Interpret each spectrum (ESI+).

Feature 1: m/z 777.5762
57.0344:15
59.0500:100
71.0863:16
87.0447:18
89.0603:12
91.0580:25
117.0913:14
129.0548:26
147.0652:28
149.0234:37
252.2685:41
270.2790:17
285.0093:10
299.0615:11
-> Low-mass fragments fit 89.0603 C4H9O2+, 87.0447 C4H7O2+, 71.0863 C5H11+, 59.0500 C3H7O+, 57.0344 C3H5O+. No confident formula. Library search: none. RT = 48.1 min

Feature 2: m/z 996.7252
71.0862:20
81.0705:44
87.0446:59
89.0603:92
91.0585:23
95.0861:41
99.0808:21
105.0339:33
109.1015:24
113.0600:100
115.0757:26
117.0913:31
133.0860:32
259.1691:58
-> Low-mass fragments fit 89.0603 C4H9O2+, 87.0446 C4H7O2+, 71.0862 C5H11+. Commonly read as 89.0603 (polyethylene glycol unit), though other structures fit. No confident formula. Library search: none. RT = 48.1 min

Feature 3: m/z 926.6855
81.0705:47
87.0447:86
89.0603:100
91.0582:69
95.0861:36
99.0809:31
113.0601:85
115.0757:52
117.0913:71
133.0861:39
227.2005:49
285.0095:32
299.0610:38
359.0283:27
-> Low-mass fragments fit 89.0603 C4H9O2+, 87.0447 C4H7O2+, 81.0705 C6H9+. Commonly read as 89.0603 (polyethylene glycol unit), though other structures fit. No confident formula. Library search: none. RT = 48.1 min

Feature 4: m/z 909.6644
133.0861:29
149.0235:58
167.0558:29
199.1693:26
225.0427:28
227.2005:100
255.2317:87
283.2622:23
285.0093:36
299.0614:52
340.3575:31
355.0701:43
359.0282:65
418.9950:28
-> Likely siloxane background ion. This scan alone may not settle the call. RT = 48.2 min

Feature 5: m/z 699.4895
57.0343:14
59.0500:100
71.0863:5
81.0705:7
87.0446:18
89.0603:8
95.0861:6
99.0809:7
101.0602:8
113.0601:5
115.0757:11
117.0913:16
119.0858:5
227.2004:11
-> Low-mass fragments fit 89.0603 C4H9O2+, 87.0446 C4H7O2+, 81.0705 C6H9+, 59.0500 C3H7O+, 57.0343 C3H5O+. Tentative formulas, best first: C35H71O13+, score 0.13. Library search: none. RT = 48.2 min

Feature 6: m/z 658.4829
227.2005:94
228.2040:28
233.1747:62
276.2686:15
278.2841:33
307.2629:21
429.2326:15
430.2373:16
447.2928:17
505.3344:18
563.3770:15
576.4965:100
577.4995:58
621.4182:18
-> Tentative formulas, best first: C36H69NO7P+, score 0.15. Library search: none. RT = 48.2 min

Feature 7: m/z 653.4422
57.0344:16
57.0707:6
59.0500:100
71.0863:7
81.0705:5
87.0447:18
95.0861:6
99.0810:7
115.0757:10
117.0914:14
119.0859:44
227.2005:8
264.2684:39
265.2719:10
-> Low-mass fragments fit 87.0447 C4H7O2+, 81.0705 C6H9+, 71.0863 C5H11+, 59.0500 C3H7O+, 57.0707 C4H9+, 57.0344 C3H5O+. No confident formula. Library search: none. RT = 48.2 min

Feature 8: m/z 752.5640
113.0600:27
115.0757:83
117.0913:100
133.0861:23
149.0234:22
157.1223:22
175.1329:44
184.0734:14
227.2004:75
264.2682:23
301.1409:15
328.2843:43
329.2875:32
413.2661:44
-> Tentative formulas, best first: C43H78NO9+, score 0.17. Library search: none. RT = 48.3 min

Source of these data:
Species: Theonella swinhoei
Mass spectrometer: Q Exactive
This injection: strain: yellow chemotype
Title: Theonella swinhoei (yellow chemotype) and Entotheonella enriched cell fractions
